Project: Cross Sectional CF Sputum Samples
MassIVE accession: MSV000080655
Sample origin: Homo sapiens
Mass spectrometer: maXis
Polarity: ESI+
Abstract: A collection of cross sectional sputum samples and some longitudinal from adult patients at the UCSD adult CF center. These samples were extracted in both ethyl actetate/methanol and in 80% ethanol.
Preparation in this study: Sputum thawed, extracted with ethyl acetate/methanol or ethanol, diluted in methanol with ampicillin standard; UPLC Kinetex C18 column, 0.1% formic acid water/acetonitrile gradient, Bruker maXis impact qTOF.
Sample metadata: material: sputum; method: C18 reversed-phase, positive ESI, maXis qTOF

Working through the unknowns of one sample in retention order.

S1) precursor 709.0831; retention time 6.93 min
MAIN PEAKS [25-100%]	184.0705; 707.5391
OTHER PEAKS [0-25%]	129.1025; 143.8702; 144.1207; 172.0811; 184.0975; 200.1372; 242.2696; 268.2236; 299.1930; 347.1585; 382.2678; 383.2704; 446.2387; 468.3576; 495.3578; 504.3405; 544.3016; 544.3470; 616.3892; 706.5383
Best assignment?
Not annotated.

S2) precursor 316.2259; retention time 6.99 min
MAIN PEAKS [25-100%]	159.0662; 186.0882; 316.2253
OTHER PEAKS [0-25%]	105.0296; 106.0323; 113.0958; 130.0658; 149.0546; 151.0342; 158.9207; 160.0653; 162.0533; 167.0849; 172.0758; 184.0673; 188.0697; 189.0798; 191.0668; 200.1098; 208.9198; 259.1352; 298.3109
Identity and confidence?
Likely formula C20H29NO2 ([M+H]+, ion C20H30NO2+). Much of the strong signal is not assigned to this ion.

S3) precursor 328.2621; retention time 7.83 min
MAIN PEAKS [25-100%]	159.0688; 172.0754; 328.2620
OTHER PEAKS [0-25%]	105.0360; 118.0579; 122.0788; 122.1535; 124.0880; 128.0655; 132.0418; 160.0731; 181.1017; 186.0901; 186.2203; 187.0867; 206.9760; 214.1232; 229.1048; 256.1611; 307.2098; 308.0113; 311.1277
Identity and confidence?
Likely formula C22H33NO ([M+H]+, ion C22H34NO+).

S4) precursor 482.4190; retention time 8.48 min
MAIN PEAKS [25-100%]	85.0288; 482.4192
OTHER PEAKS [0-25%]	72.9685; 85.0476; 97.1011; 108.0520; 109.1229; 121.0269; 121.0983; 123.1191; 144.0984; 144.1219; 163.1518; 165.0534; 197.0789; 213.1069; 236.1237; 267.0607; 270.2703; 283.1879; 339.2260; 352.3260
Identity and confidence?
By mass alone: 97.1011 C7H13+, 85.0288 C4H5O2+.

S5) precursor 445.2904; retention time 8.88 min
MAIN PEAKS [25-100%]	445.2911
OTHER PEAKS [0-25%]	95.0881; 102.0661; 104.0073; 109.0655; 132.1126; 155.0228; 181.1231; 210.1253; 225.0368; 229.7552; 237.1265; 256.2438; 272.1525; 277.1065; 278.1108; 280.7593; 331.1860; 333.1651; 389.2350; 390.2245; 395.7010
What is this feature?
By mass alone: 132.1126 C5H14N3O+, 109.0655 C7H9O+.

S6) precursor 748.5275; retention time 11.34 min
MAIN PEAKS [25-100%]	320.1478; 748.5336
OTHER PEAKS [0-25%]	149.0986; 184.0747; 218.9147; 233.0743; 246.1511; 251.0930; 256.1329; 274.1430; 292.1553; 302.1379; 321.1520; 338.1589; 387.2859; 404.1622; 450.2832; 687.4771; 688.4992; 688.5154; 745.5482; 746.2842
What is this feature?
Best ion formula, uncertain: C43H75NO7P+.
